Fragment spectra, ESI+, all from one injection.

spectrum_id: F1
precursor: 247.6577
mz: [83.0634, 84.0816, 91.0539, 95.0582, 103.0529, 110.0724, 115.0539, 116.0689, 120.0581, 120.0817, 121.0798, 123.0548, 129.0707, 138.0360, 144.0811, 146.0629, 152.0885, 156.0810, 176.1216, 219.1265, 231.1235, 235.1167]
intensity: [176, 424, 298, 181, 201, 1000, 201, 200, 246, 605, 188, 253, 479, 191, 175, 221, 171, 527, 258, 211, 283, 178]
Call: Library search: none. Formula: undetermined. Elutes at 2.0 min.

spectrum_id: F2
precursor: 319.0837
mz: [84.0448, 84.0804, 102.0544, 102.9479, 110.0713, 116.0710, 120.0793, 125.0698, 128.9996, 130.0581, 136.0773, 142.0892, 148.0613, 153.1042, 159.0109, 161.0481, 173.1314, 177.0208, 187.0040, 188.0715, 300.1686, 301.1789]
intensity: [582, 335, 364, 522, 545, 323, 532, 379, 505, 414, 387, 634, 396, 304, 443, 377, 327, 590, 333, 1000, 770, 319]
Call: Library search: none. Formula: undetermined. Small ions: 153.1042 C8H13N2O+, 116.0710 C5H10NO2+, 102.0544 C4H8NO2+, 84.0804 C5H10N+. Elutes at 2.5 min.

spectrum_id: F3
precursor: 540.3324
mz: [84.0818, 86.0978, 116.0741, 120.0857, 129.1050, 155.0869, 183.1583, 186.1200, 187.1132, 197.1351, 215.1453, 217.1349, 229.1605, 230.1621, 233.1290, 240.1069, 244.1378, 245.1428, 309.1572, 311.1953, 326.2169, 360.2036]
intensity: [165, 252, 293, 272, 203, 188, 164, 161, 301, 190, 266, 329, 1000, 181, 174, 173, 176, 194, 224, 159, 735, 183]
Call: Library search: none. Formula: undetermined. Small ions: 86.0978 C5H12N+, 84.0818 C5H10N+. Elutes at 4.2 min.

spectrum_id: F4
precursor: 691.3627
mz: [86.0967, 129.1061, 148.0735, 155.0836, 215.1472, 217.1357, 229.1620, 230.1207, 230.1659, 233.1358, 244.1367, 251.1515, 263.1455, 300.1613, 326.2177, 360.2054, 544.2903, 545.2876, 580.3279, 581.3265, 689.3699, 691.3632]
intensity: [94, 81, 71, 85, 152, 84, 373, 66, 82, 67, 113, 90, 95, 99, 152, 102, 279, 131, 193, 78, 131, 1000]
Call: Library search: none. Formula: undetermined. Small ions: 86.0967 C5H12N+. Elutes at 4.2 min.

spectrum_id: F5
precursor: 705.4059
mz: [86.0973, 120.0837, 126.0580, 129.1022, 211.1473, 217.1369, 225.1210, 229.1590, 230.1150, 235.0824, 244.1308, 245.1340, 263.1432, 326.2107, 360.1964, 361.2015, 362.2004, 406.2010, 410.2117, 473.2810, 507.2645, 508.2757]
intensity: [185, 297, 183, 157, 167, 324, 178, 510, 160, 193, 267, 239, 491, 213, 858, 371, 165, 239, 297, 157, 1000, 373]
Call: Tentative composition C38H53N6O7+. A better scan would help confirm this. Elutes at 4.3 min.

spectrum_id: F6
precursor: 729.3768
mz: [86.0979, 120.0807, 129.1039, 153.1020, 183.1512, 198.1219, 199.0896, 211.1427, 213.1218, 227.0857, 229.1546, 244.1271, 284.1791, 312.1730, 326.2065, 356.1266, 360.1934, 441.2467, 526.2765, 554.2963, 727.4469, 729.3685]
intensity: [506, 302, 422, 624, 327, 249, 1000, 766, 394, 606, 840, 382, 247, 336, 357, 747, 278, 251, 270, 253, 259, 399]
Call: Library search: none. Candidate ion formulas, none certain: C43H49N6O5+, score 0.53. The first would be C43H48N6O5 as [M+H]+. Small ions: 129.1039 C6H13N2O+, 86.0979 C5H12N+. Elutes at 4.3 min.

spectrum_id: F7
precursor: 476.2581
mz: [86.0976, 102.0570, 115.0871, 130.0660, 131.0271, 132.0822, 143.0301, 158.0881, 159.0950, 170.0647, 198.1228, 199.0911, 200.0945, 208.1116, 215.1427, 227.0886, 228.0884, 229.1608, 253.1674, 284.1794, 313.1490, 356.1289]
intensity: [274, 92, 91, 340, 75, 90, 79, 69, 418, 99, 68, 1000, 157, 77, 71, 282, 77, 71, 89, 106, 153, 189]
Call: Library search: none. Formula: undetermined. Small ions: 115.0871 C5H11N2O+, 86.0976 C5H12N+. Elutes at 4.5 min.

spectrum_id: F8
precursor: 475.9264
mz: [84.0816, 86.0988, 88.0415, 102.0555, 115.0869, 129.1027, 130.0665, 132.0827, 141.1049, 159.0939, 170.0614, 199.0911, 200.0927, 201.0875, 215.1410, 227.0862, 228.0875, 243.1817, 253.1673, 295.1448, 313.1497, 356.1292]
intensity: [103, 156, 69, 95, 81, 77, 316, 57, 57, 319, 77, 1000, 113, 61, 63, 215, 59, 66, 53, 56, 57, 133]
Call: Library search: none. Formula: undetermined. Small ions: 115.0869 C5H11N2O+, 102.0555 C4H8NO2+, 84.0816 C5H10N+. Elutes at 4.5 min.

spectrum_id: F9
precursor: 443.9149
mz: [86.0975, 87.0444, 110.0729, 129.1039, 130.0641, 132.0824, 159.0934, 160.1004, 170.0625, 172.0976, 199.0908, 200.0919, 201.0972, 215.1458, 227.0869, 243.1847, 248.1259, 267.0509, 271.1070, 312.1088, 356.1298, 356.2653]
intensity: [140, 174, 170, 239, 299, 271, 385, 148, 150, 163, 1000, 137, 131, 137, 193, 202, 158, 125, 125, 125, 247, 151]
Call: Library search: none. Formula: undetermined. Small ions: 129.1039 C6H13N2O+, 87.0444 C4H7O2+, 86.0975 C5H12N+. Elutes at 5.2 min.

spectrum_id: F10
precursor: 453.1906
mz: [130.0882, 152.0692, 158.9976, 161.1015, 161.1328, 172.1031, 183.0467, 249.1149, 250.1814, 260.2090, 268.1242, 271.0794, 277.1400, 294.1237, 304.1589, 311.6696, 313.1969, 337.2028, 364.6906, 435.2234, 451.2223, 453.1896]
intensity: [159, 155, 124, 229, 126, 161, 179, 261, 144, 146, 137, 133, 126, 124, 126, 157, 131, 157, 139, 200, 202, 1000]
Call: Tentative composition C24H30NaO7+. This ion alone may not settle the call. Much of the strong signal is not assigned to this ion. Elutes at 5.9 min.

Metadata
Source given for the study: environmental samples
Mass spectrometer: maXis
Preparation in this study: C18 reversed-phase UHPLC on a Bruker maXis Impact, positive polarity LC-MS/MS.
Setting: cave
Material: bacterial isolate
Title: Cave Bacteria Metabolic Profiling
Keywords: Cave Bacteria
Repository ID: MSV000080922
